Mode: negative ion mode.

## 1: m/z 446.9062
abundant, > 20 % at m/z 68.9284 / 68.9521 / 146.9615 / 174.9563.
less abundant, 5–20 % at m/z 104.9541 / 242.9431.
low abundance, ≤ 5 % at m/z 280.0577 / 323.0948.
Reads as inorganic or metal-containing ion. Confidence 0.65.

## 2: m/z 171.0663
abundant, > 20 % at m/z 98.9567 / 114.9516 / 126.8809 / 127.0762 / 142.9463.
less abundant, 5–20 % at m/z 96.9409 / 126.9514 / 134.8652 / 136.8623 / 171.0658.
Ion C8H11O4-, likely [M-H]- of C8H12O4; structure open. Much of the strong signal is not assigned to this ion.

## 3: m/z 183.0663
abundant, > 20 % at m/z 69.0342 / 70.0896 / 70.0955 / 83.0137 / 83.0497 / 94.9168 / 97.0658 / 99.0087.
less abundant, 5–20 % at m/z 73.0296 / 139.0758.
Tentative composition C9H11O4-. Much of the strong signal is not assigned to this ion.

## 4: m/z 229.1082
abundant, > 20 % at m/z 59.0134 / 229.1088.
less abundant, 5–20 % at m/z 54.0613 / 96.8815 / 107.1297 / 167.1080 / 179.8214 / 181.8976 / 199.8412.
Ion C11H17O5-, likely [M-H]- of C11H18O5; structure open. Confidence 0.87.
Annotated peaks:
  59.0134 C2H3O2-
  167.1080 C10H15O2- (loss of CH2O3)
  229.1088 C11H17O5- precursor

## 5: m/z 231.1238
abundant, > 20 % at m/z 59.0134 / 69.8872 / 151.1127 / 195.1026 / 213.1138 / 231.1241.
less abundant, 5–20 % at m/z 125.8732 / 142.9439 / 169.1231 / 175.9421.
Ion C11H19O5-, likely [M-H]- of C11H20O5; structure open. Confidence 0.81.
Annotated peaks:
  59.0134 C2H3O2-
  151.1127 C10H15O- (loss of CH4O4)
  169.1231 C10H17O2- (loss of CH2O3)
  195.1026 C11H15O3- (loss of 2 H2O)
  213.1138 C11H17O4- (loss of H2O)
  231.1241 C11H19O5- precursor

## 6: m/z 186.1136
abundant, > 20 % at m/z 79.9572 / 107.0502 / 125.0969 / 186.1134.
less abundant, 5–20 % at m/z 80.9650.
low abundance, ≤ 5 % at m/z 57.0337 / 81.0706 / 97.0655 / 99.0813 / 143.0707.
Ion C9H16NO3-, likely [M-H]- of C9H17NO3; structure open. Confidence 0.90.
Candidates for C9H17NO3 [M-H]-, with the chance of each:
  9-amino-9-oxononanoic acid, NC(=O)CCCCCCCC(=O)O 21%
  8-amino-7-oxononanoic acid, CC(N)C(=O)CCCCCC(=O)O 5%
  something else 74%
Annotated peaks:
  97.0655 C6H9O- (loss of C3H7NO2)
  107.0502 C7H7O- (loss of C2H9NO2)
  125.0969 C8H13O- (loss of CH3NO2)
  186.1134 C9H16NO3- precursor

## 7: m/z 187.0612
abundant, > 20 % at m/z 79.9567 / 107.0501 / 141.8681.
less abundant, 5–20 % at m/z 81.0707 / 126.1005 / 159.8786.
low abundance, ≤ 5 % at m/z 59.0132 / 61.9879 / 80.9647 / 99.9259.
Ion C8H11O5-, likely [M-H]- of C8H12O5; structure open. Confidence 0.81.
Annotated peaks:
  59.0132 C2H3O2-
  81.0707 C6H9-
  107.0501 C7H7O- (loss of CH4O4)

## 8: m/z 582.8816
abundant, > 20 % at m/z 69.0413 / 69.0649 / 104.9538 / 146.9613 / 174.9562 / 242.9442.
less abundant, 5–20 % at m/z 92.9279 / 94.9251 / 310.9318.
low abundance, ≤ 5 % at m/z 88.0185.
Reads as inorganic or metal-containing ion. Confidence 0.65.

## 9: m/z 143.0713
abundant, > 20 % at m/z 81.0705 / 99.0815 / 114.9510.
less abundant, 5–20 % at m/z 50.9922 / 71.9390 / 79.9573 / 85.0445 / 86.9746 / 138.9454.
Ion C7H11O3-, likely [M-H]- of C7H12O3; structure open. Confidence 0.89.
Annotated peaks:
  81.0705 C6H9- (loss of CH2O3)
  99.0815 C6H11O- (loss of CO2)

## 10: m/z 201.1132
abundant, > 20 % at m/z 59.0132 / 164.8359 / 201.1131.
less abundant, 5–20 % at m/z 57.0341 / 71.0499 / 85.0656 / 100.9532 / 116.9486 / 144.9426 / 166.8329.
The ion is C10H17O4-.

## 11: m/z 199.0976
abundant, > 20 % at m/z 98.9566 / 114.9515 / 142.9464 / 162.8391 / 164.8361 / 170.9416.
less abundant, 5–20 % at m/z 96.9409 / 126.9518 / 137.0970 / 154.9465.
Tentative composition C10H15O4-. Much of the strong signal is not assigned to this ion.

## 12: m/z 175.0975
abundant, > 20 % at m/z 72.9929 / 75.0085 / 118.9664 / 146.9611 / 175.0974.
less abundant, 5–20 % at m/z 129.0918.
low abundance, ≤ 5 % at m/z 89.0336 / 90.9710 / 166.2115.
Losses from the precursor: CH2O2 to 129.0918. Formula: undetermined. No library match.

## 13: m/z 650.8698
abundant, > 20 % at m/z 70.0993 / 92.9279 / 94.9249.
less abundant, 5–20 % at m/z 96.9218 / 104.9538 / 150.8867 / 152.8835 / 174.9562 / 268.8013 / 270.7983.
Reads as inorganic or metal-containing ion. Confidence 0.65.

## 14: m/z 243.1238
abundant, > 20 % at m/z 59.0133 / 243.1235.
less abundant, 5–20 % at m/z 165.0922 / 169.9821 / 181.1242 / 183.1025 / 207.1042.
Ion C12H19O5-, likely [M-H]- of C12H20O5; structure open. Confidence 0.88.
Annotated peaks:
  59.0133 C2H3O2-
  165.0922 C10H13O2- (loss of C2H6O3)
  181.1242 C11H17O2- (loss of CH2O3)
  183.1025 C10H15O3- (loss of C2H4O2)
  243.1235 C12H19O5- precursor

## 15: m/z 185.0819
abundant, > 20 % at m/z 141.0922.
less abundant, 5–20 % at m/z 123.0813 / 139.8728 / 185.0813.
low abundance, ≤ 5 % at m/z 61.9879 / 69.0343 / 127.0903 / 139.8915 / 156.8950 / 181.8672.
Losses from the precursor: CO2 to 141.0922. Candidate ion formulas, none certain: C9H13O4- (score 0.86, explains 59%). The first would be C9H14O4 as [M-H]-. If C9H13O4-: fragments: 141.0922 C8H13O2-, 123.0813 C8H11O-. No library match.
